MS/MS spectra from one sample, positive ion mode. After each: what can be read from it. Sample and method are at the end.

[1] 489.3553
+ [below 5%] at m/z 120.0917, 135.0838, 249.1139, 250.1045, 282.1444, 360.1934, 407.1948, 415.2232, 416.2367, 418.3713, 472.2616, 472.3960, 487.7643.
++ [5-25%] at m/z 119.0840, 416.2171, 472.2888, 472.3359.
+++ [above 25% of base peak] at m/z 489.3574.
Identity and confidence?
Tentative composition C28H50NaO5+. This ion alone may not settle the call. RT = 74 s

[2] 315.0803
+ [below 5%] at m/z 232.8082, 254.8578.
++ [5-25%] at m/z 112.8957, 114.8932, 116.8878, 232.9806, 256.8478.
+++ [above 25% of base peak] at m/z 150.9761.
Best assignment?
Composition C10H16N2NaO8+; not identified further. This ion alone may not settle the call. RT = 22 s

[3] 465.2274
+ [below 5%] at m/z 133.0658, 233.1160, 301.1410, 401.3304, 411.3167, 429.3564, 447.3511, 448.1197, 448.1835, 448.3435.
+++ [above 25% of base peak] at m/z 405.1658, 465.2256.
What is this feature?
Tentative composition C26H34NaO6+. This scan alone may not settle the call. RT = 76 s

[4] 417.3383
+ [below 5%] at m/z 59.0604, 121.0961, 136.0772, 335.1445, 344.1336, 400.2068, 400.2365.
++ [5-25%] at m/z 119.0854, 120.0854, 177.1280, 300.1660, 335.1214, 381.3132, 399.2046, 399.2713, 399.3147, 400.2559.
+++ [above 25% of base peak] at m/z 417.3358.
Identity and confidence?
C27H45O3+; most likely C27H44O3 as [M+H]+. No structure assigned. RT = 71 s

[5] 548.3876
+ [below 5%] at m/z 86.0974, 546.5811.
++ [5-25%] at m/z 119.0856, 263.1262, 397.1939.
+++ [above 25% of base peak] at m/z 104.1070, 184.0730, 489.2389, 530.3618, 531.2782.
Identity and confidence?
Fragments with one fitting formula: 119.0856 C9H11+, 104.1070 C5H14NO+. No confident formula. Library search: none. RT = 115 s

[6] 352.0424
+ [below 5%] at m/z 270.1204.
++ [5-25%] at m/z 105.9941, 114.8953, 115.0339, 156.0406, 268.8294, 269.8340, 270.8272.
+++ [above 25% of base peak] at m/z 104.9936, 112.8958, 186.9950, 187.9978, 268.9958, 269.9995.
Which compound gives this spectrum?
[M+H]+ of C14H13N3O4S2, probably Meloxicam, Cc1cnc(NC(=O)C2=C(O)c3ccccc3S(=O)(=O)N2C)s1. RT = 23 s.
Possible structures for C14H13N3O4S2 [M+H]+ (probability): Meloxicam, Cc1cnc(NC(=O)C2=C(O)c3ccccc3S(=O)(=O)N2C)s1 85%; something else 15%

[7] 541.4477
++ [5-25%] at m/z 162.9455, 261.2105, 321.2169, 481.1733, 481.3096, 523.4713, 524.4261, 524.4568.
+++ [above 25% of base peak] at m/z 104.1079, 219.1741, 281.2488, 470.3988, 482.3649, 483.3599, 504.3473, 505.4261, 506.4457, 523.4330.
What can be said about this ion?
Neutral losses: 2 H2O to 505.4261. Fragments with one fitting formula: 104.1079 C5H14NO+. No confident formula. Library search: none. RT = 112 s

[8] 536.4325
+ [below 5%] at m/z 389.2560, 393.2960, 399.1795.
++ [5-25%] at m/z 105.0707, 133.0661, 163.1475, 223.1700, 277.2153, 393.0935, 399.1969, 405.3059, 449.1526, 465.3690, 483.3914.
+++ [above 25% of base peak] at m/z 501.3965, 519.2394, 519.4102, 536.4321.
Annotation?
Fragments with one fitting formula: 163.1475 C12H19+, 105.0707 C8H9+. No confident formula. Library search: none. RT = 64 s

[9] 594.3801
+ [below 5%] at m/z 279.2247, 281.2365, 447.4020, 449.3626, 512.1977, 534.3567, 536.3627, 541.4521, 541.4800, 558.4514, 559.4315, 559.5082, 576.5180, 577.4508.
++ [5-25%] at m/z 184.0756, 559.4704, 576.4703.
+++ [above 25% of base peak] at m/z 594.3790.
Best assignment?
Neutral losses: C2H4O2 to 534.3567. Tentatively the lipid PC 21:1;O (C29H56NO9P, [M+H]+). RT = 122 s

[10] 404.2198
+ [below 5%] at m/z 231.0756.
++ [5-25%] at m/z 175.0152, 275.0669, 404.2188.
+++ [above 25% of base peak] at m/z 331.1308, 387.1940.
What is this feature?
Reads as metal adduct ion. RT = 45 s

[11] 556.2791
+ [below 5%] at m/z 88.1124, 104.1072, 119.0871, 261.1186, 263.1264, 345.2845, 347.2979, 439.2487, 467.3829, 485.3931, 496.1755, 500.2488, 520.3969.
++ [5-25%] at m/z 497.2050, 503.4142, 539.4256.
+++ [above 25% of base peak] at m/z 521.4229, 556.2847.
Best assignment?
Neutral losses: C3H9N to 497.2050. Fragments with one fitting formula: 104.1072 C5H14NO+, 88.1124 C5H14N+. No confident formula. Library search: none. RT = 65 s

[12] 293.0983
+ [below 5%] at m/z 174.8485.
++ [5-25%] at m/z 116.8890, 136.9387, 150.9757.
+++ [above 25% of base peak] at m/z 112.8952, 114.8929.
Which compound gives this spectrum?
Reads as inorganic or metal-containing ion. RT = 22 s

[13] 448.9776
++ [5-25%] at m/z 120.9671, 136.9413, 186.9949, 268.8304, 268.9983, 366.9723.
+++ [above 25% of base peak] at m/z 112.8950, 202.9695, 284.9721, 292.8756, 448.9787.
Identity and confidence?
Reads as inorganic or metal-containing ion. RT = 25 s

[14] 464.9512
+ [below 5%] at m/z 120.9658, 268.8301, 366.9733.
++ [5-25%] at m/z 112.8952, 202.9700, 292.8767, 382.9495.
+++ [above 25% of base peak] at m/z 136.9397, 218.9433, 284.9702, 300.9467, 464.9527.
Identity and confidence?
Reads as inorganic or metal-containing ion. RT = 25 s

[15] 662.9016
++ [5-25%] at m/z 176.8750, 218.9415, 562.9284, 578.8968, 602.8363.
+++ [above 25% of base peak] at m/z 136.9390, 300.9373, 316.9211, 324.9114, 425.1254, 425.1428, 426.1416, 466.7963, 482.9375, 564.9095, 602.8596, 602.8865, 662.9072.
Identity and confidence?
Reads as inorganic or metal-containing ion. RT = 29 s

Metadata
Run type: pooled QC
Data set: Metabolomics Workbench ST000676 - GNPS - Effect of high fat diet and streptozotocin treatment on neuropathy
